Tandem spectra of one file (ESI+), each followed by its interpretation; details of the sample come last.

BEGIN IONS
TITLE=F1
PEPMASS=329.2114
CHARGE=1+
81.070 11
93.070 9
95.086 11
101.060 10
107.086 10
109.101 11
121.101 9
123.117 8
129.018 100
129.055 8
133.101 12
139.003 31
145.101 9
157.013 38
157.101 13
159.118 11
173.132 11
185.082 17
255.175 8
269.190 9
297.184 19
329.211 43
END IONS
Likely formula C21H28O3 ([M+H]+, ion C21H29O3+). Some main peaks are unassigned, so the spectrum may be mixed. Eluted at 641 s.

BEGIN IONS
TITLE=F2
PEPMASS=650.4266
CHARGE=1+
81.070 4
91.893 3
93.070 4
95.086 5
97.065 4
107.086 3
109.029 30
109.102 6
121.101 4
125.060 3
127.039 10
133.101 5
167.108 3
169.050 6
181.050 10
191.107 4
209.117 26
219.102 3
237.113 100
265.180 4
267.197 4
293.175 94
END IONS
Best ion formula, uncertain: C36H60NO9+. Another ion of the same compound would help confirm this. Eluted at 631 s.
Peak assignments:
- m/z 293.175 C17H25O4+
- m/z 265.180 C16H25O3+
- m/z 237.113 C13H17O4+
- m/z 209.117 C12H17O3+
- m/z 181.050 C9H9O4+
- m/z 169.050 C8H9O4+
- m/z 127.039 C6H7O3+
- m/z 109.102 C8H13+
- m/z 109.029 C6H5O2+
- m/z 95.086 C7H11+
- m/z 93.070 C7H9+

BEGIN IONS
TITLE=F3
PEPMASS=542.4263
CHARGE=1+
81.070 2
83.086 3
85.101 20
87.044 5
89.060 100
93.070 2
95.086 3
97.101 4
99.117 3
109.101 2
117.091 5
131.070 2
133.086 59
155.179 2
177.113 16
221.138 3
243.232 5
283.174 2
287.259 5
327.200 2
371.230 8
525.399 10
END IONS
Tentatively CCCCCCCCCCCOCCOCCOCCOCCOCCOCCOCCOCCO or a related isomer (C27H56O9, [M+NH4]+). Likely class: Organooxygen compounds. Eluted at 631 s.
Chance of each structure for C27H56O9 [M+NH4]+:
- CCCCCCCCCCCOCCOCCOCCOCCOCCOCCOCCOCCO: 0.52
- something else: 0.48
Peak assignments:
- m/z 525.399 C27H57O9+ loss of NH3
- m/z 287.259 C17H35O3+
- m/z 243.232 C15H31O2+
- m/z 177.113 C8H17O4+
- m/z 117.091 C6H13O2+
- m/z 89.060 C4H9O2+
- m/z 87.044 C4H7O2+
- m/z 85.101 C6H13+

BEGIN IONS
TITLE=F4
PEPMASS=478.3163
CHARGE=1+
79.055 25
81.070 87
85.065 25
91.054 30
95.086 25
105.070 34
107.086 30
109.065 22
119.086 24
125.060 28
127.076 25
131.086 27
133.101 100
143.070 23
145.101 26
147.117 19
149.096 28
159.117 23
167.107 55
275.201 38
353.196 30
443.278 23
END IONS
Likely formula C27H40O6 ([M+NH4]+, ion C27H44NO6+). Eluted at 619 s.
Peak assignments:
- m/z 353.196 C19H29O6+
- m/z 275.201 C18H27O2+
- m/z 167.107 C10H15O2+
- m/z 159.117 C12H15+
- m/z 149.096 C10H13O+
- m/z 147.117 C11H15+
- m/z 143.070 C7H11O3+
- m/z 131.086 C10H11+
- m/z 127.076 C7H11O2+
- m/z 125.060 C7H9O2+
- m/z 119.086 C9H11+
- m/z 109.065 C7H9O+
- m/z 107.086 C8H11+
- m/z 105.070 C8H9+
- m/z 95.086 C7H11+
- m/z 91.054 C7H7+
- m/z 85.065 C5H9O+
- m/z 81.070 C6H9+
- m/z 79.055 C6H7+

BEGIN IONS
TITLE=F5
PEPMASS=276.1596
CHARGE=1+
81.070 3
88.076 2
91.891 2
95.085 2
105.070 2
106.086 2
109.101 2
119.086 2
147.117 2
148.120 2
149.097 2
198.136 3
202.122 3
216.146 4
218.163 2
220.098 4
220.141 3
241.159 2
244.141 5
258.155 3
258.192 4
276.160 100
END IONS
Best ion formula, uncertain: C16H22NO3+. Eluted at 606 s.

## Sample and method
Source given for the study: Ocean Environmental Samples
Mass spectrometer: Q Exactive
Study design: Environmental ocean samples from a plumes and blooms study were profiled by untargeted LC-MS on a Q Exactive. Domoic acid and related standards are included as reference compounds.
Method: Q Exactive LC-MS
Project: 220420 PlumesBlooms EnvMetabOrbi
